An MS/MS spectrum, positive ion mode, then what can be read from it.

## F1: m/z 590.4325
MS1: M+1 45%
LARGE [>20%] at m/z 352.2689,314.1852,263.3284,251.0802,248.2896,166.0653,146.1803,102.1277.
No confident match or formula. It comes off at 361 s. Energy setting: 23.

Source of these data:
Species: Homo sapiens
Instrument: Thermo Orbitrap Exploris 240
Run details: strain: HFF-hTERT fibroblasts; time: 48 hours post infection; treatment: HCMV infection (TB40/E-GFP); material: cultured fibroblast cells; chromatography: Reversed phase; Phenomenex Kinetex C18 (100 x 2.1mm,2.6um)
Study: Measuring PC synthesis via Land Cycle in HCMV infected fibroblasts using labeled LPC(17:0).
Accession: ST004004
